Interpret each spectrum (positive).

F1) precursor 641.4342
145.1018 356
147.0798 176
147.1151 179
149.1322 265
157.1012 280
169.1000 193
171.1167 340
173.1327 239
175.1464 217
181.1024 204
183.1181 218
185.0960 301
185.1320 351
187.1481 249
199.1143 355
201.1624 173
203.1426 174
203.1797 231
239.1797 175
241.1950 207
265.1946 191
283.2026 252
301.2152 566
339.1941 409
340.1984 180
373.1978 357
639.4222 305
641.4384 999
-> Small ions: 171.1167 C13H15+, 169.1000 C13H13+. Formula: undetermined. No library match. Elutes at 6.2 min.

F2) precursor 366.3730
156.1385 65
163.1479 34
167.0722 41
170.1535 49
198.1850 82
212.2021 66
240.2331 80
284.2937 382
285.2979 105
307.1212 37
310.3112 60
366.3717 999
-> [M+H]+ of C24H47NO; a weak lead is N-[(Z)-octadec-9-enyl]hexanamide, CCCCCCCCC=CCCCCCCCCNC(=O)CCCCC or something close to it. (p = 0.51). Elutes at 6.3 min.
Annotated peaks: 366.3717: C24H48NO+ precursor; 284.2937: C18H38NO+ (C6H10 lost); 198.1850: C12H24NO+; 170.1535: C10H20NO+; 163.1479: C12H19+; 156.1385: C9H18NO+

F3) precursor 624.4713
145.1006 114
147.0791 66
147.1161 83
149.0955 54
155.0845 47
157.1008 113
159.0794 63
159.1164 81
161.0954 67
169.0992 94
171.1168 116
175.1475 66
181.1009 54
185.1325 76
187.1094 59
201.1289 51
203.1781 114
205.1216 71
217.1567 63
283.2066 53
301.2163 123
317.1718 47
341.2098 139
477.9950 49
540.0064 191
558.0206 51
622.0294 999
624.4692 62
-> Small ions: 171.1168 C13H15+, 149.0955 C10H13O+, 147.1161 C11H15+. Formula: undetermined. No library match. Elutes at 6.4 min.

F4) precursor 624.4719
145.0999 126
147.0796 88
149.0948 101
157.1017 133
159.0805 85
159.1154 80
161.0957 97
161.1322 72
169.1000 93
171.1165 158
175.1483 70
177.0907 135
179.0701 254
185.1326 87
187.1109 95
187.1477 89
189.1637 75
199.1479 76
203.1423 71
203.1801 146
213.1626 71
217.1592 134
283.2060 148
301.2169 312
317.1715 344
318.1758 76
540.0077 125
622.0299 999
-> Small ions: 171.1165 C13H15+, 169.1000 C13H13+. Formula: undetermined. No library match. Elutes at 6.4 min.

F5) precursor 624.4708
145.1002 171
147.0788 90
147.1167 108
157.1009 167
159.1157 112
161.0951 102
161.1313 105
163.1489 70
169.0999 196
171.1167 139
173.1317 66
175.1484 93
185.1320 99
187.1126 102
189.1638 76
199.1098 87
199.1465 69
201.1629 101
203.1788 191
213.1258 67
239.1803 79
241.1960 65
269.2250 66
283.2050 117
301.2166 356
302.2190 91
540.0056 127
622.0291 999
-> Small ions: 173.1317 C13H17+, 171.1167 C13H15+, 169.0999 C13H13+, 147.1167 C11H15+. Formula: undetermined. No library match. Elutes at 6.5 min.

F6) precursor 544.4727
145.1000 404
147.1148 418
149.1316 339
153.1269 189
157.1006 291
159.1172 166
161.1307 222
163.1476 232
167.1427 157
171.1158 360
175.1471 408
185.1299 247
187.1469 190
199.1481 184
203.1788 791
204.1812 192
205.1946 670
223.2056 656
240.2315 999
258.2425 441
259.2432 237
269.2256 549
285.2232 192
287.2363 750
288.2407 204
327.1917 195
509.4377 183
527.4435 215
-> Likely formula C35H61NO3 ([M+H]+, ion C35H62NO3+). (p = 0.71). Elutes at 6.6 min.
Annotated peaks: 527.4435: C35H59O3+ (NH3 lost); 287.2363: C20H31O+; 269.2256: C20H29+; 258.2425: C15H32NO2+; 240.2315: C15H30NO+; 223.2056: C15H27O+; 205.1946: C15H25+; 203.1788: C15H23+; 199.1481: C15H19+; 187.1469: C14H19+; 175.1471: C13H19+; 171.1158: C13H15+; 167.1427: C11H19O+; 163.1476: C12H19+; 153.1269: C10H17O+

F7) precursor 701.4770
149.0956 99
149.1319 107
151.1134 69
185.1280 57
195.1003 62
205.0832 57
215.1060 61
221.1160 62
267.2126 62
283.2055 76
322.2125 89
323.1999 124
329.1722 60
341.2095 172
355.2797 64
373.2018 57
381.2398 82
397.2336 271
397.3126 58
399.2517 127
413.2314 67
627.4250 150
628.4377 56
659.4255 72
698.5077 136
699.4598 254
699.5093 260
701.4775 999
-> Small ions: 149.0956 C10H13O+. Formula: undetermined. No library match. Elutes at 6.7 min.

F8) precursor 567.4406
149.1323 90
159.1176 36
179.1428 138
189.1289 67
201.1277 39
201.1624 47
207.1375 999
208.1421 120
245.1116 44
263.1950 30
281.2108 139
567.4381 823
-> [M+Na]+ of C35H60O4; a weak lead is CCCCCC=CCC=CCC=CCC=CCCCC(=O)OCCCCCCCCCCCCCCC(=O)O or something close to it. Class: Fatty Acyls. This ion alone may not settle the call. (p = 0.58). Elutes at 6.8 min.
Annotated peaks: 567.4381: C35H60NaO4+ precursor; 281.2108: C17H29O3+; 207.1375: C13H19O2+; 201.1624: C15H21+; 179.1428: C12H19O+

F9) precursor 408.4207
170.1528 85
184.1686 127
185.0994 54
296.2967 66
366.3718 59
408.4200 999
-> Likely N-pentyldocos-11-enamide, CCCCCCCCCCC=CCCCCCCCCCC(=O)NCCCCC or a close isomer (C27H53NO, [M+H]+). (p = 0.70). Elutes at 6.8 min.
Annotated peaks: 408.4200: C27H54NO+ precursor; 366.3718: C24H48NO+ (C3H6 lost); 184.1686: C11H22NO+; 170.1528: C10H20NO+
Chance of each structure for C27H53NO [M+H]+: N-pentyldocos-11-enamide, CCCCCCCCCCC=CCCCCCCCCCC(=O)NCCCCC 70%; other 30%

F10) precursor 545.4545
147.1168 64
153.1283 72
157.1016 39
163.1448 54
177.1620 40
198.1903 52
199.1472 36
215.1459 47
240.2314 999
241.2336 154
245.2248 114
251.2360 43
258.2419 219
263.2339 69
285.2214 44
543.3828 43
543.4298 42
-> Best ion formula, uncertain: C35H61O4+. A better scan would help confirm this. Some main peaks are unassigned, so the spectrum may be mixed. Elutes at 6.9 min.

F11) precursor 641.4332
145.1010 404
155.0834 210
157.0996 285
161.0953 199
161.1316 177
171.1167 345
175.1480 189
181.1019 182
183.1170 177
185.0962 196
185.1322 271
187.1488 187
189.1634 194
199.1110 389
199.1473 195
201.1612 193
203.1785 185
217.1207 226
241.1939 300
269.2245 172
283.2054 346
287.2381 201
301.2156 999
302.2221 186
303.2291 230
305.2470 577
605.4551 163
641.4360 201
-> Precursor loses HCl to 605.4551. Small ions: 171.1167 C13H15+. Formula: undetermined. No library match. Elutes at 6.9 min.

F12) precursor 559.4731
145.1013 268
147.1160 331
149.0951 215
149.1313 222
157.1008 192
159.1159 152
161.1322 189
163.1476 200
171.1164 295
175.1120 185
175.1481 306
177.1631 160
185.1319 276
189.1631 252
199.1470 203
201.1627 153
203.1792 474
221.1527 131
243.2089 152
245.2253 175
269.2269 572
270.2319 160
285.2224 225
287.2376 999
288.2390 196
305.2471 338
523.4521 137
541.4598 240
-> Ion formula C36H63O4+; adduct and structure open. Class: Fatty Acyls. (p = 1.00). Elutes at 7.0 min.
Annotated peaks: 541.4598: C36H61O3+ (H2O lost); 305.2471: C20H33O2+; 245.2253: C18H29+; 243.2089: C18H27+; 221.1527: C14H21O2+; 203.1792: C15H23+; 201.1627: C15H21+; 199.1470: C15H19+; 189.1631: C14H21+; 185.1319: C14H17+; 177.1631: C13H21+; 175.1481: C13H19+; 175.1120: C12H15O+; 171.1164: C13H15+; 163.1476: C12H19+; 149.0951: C10H13O+; 147.1160: C11H15+

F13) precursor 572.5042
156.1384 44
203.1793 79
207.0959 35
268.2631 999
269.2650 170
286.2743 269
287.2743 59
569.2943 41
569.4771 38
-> Probably Cer 37:4;O3, C37H67NO4, as [M+H-H2O]+. (p = 0.77). Elutes at 7.1 min.
Annotated peaks: 286.2743: C17H36NO2+; 268.2631: C17H34NO+; 203.1793: C15H23+; 156.1384: C9H18NO+

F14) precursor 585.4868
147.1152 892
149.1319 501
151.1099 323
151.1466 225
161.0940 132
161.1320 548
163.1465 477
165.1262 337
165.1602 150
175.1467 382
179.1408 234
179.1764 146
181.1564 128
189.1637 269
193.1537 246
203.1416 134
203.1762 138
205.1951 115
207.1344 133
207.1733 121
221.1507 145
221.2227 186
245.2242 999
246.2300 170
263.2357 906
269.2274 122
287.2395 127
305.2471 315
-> Ion formula C38H65O4+; adduct and structure open. Elutes at 7.2 min.

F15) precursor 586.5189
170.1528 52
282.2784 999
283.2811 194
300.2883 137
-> Formula candidates: C38H68NO3+, score 0.79. Top candidate: [M+H]+ of C38H67NO3. Under C38H68NO3+: peaks explained: 300.2883 C18H38NO2+, 282.2784 C18H36NO+, 170.1528 C10H20NO+. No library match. Elutes at 7.3 min.

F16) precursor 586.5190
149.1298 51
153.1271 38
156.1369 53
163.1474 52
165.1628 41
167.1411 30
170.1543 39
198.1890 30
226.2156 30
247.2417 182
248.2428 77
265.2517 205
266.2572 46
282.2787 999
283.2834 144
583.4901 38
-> Tentatively the lipid Cer 38:5;O2 (C38H67NO3, [M+H]+). (p = 0.58). Elutes at 7.4 min.
Annotated peaks: 282.2787: C18H36NO+; 265.2517: C18H33O+; 247.2417: C18H31+; 165.1628: C12H21+; 163.1474: C12H19+; 156.1369: C9H18NO+

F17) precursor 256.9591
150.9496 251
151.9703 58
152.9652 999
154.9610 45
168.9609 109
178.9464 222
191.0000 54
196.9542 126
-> Reads as inorganic or metal-containing ion. (p = 0.80). Elutes at 11.2 min.

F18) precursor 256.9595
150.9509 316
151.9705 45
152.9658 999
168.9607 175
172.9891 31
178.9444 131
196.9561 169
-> Reads as inorganic or metal-containing ion. (p = 0.80). Elutes at 11.2 min.

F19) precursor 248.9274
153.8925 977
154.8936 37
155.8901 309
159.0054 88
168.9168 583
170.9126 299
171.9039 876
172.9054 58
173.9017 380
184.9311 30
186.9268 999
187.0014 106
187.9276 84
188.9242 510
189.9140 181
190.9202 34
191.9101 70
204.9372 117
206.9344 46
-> Reads as inorganic or metal-containing ion. (p = 0.80). Elutes at 11.3 min.

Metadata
Mass spectrometer: maXis
Sample: run type: standard; material: synthetic acyl ester mixture with fatty acid C20:4; method: LC-MS/MS, maXis Q-ToF, positive mode
Project: Synthetic mixtures of acyl esters
